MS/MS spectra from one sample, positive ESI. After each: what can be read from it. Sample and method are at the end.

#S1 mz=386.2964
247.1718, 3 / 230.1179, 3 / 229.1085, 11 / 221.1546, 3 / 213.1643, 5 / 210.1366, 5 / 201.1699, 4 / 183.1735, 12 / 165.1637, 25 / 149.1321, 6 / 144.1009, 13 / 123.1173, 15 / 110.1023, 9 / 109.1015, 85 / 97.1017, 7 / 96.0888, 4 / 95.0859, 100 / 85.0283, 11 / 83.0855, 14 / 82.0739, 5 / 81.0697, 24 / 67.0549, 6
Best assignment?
Likely formula C21H39NO5 ([M+H]+, ion C21H40NO5+). Retention time: 322 s.
Peaks: 229.1085: C11H17O5+; 183.1735: C12H23O+; 165.1637: C12H21+; 149.1321: C11H17+; 144.1009: C7H14NO2+; 123.1173: C9H15+; 109.1015: C8H13+; 97.1017: C7H13+; 95.0859: C7H11+; 85.0283: C4H5O2+; 83.0855: C6H11+; 81.0697: C6H9+; 67.0549: C5H7+

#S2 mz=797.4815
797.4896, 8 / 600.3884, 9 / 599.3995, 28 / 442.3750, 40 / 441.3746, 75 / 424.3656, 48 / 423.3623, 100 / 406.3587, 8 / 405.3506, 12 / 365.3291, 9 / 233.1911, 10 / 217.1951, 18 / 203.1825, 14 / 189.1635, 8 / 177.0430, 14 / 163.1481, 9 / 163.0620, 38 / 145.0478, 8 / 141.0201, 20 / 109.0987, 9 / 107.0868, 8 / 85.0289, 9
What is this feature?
Tentative composition C46H69O11+. Retention time: 324 s.
Peaks: 599.3995: C40H55O4+; 441.3746: C30H49O2+; 423.3623: C30H47O+; 233.1911: C16H25O+; 217.1951: C16H25+; 189.1635: C14H21+; 163.1481: C12H19+; 145.0478: C6H9O4+; 109.0987: C8H13+; 107.0868: C8H11+; 85.0289: C4H5O2+

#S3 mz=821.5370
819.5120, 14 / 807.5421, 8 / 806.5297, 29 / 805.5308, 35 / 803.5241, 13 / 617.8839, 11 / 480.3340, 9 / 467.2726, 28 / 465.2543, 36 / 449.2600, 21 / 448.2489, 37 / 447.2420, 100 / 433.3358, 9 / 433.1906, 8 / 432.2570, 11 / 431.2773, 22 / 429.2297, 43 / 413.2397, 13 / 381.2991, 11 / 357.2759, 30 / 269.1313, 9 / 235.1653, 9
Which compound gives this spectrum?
Tentatively CC(CCC(=O)O)C1CCC2C3C(O)CC4CC(OC(=O)CCC(C)C5CCC6C7C(O)CC8CC(O)CCC8(C)C7CC(O)C56C)CCC4(C)C3CCC12C or a related isomer (C48H78O8, [M+K]+). This ion alone may not settle the call. Retention time: 338 s.
Peaks: 803.5241: C48H76KO7+ loss of H2O; 465.2543: C24H42KO6+; 447.2420: C31H36K+; 429.2297: C25H33O6+; 413.2397: C24H38KO3+; 381.2991: C23H41O4+; 357.2759: C24H37O2+; 235.1653: C15H23O2+

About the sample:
Organism: Homo sapiens
MS platform: maXis
Preparation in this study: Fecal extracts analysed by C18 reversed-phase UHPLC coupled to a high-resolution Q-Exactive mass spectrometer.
Material: feces
Clinical group: ulcerative colitis
Project: IBD Severity Part 2 Human Samples
Keywords: Human, IBD, Fecal, Serum
MassIVE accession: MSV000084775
